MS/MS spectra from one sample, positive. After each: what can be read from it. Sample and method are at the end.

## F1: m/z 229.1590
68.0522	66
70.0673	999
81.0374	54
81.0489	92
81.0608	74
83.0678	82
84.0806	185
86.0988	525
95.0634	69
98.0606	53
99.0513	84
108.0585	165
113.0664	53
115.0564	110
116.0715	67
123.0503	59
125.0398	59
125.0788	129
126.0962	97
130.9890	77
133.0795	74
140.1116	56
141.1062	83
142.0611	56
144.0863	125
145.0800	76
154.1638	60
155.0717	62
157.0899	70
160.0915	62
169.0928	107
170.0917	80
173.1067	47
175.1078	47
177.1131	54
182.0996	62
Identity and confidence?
No confident formula. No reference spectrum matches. RT 43 s.

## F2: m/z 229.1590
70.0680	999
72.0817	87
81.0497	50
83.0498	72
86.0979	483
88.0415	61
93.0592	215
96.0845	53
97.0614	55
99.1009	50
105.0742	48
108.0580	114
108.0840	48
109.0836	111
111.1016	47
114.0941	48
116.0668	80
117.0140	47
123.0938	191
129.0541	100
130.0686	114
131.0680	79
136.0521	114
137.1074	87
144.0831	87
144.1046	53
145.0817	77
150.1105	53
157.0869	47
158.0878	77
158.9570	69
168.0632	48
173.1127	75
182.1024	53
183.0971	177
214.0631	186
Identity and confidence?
By mass alone: 83.0498 C5H7O+. No confident formula. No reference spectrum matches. RT 43 s.

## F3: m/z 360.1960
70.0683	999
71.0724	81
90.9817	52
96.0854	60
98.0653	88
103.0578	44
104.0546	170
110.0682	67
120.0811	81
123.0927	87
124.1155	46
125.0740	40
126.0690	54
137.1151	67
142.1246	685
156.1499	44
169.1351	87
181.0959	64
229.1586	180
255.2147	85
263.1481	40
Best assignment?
By mass alone: 169.1351 C9H17N2O+, 123.0927 C7H11N2+, 120.0811 C8H10N+. No confident formula. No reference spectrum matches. RT 44 s.

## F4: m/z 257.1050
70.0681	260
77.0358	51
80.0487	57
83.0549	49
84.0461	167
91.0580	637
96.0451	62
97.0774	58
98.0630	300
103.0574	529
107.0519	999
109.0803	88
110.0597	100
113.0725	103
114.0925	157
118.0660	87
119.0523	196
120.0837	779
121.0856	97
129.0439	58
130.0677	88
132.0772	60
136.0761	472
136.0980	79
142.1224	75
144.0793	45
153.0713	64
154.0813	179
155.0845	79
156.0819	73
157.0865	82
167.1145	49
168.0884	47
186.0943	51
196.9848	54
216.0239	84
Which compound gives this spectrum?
By mass alone: 156.0819 C11H10N+, 118.0660 C8H8N+, 114.0925 C6H12NO+, 113.0725 C5H9N2O+, 97.0774 C5H9N2+, 96.0451 C5H6NO+. No confident formula. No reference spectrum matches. RT 45 s.

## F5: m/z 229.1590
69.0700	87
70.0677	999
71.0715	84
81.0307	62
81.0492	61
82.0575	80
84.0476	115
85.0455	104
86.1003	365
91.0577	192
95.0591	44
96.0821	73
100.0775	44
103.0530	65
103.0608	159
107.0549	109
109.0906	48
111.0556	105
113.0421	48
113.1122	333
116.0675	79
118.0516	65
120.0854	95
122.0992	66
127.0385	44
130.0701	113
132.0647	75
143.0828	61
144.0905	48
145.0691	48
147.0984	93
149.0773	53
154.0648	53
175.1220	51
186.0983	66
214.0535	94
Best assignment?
By mass alone: 69.0700 C5H9+. No confident formula. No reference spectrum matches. RT 45 s.

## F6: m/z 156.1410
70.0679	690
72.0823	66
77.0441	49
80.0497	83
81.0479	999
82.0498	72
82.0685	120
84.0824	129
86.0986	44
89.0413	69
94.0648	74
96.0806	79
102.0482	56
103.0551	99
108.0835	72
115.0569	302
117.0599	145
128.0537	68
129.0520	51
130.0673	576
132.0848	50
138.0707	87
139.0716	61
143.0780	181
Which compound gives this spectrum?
No confident formula. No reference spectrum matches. RT 45 s.

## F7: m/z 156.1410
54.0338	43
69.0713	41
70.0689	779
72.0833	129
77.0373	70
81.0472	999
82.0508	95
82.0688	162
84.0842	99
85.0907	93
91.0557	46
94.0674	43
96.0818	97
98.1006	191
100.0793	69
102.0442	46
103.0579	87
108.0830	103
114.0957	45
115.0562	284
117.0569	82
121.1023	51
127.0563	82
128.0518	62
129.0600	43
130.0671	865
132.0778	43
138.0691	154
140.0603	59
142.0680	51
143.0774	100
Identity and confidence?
By mass alone: 96.0818 C6H10N+. No confident formula. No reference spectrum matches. RT 46 s.

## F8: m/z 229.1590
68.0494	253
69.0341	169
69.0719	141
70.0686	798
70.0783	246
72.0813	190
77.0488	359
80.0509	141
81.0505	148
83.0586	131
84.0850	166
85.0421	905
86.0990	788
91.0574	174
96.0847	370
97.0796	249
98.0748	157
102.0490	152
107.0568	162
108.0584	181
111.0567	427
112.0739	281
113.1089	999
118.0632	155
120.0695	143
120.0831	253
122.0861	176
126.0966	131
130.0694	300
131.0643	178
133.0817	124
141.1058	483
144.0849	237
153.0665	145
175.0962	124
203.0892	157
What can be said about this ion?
By mass alone: 69.0341 C4H5O+. No confident formula. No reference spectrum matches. RT 47 s.

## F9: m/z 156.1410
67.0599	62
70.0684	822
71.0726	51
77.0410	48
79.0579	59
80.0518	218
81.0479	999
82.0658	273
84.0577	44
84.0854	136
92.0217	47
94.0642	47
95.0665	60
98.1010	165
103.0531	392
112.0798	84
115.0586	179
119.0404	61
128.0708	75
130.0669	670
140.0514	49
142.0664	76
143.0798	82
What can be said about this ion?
No confident formula. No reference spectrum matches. RT 47 s.

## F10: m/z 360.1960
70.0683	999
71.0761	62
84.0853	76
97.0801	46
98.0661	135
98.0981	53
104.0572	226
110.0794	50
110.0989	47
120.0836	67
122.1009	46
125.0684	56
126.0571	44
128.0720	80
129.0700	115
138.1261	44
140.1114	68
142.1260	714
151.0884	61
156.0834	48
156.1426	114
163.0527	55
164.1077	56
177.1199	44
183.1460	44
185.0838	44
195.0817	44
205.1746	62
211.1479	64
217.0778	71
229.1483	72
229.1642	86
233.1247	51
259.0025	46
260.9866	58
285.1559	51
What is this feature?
By mass alone: 129.0700 C10H9+, 128.0720 C6H10NO2+. No confident formula. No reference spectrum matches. RT 47 s.

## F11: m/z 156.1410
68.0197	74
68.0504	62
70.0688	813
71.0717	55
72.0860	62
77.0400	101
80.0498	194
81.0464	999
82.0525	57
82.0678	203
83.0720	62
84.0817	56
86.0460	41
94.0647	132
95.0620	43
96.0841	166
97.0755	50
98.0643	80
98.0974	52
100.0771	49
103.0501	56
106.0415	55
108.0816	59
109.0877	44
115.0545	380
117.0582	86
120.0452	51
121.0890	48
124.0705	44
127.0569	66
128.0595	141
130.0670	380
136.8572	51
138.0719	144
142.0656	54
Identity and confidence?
By mass alone: 98.0974 C6H12N+, 84.0817 C5H10N+, 68.0504 C4H6N+. No confident formula. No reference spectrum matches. RT 47 s.

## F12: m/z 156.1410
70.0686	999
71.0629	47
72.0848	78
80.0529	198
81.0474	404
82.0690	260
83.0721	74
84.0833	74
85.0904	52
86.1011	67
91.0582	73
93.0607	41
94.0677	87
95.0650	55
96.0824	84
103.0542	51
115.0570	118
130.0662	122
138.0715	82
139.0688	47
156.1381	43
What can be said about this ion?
No confident formula. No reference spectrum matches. RT 48 s.

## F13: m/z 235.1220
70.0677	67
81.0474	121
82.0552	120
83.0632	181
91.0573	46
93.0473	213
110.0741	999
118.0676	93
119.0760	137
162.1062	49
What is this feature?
Tentatively Cyclo(his-pro), O=C1C(Cc2cnc[nH]2)N=C(O)C2CCCN12 (C11H14N4O2, [M+H]+). This scan alone may not settle the call. RT 48 s.
Candidates for C11H14N4O2 [M+H]+, with the chance of each: Cyclo(his-pro), O=C1C(Cc2cnc[nH]2)N=C(O)C2CCCN12: 0.68; none of these: 0.32

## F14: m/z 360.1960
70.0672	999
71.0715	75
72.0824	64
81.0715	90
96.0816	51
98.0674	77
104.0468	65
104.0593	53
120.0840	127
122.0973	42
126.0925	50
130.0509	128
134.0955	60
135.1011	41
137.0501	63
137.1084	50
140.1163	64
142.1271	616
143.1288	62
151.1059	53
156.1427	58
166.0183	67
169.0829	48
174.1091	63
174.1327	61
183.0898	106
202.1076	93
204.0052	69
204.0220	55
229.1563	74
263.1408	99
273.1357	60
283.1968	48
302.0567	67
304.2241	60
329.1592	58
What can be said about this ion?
Tentative composition C19H26N3O4+. The call may need more than this one scan. Some main peaks are unassigned, so the spectrum may be mixed. RT 48 s.

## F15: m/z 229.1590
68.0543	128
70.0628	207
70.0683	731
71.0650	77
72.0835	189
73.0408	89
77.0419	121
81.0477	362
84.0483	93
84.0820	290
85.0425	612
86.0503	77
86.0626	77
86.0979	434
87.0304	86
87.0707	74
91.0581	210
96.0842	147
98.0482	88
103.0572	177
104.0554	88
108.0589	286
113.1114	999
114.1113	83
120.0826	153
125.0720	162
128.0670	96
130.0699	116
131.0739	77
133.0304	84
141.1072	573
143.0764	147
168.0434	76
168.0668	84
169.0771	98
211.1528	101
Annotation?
No confident formula. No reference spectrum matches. RT 49 s.

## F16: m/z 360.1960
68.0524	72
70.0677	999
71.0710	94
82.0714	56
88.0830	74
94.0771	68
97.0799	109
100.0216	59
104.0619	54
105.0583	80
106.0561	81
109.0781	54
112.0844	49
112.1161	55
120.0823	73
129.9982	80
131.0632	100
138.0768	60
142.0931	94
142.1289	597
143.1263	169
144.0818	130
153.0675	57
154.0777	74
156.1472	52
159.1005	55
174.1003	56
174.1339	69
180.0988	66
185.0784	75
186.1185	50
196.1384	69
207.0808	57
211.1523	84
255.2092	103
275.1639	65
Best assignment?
By mass alone: 144.0818 C10H10N+, 120.0823 C8H10N+. No confident formula. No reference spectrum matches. RT 49 s.

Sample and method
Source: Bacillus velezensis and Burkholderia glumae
Mass spectrometer: Xevo G2 Q-Tof
Preparation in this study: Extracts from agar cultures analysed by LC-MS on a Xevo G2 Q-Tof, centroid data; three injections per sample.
Setting: co-culture zone, pathogen side
Treatment: co-culture with B. glumae
Data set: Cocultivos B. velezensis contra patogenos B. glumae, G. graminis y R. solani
Tags: coculture
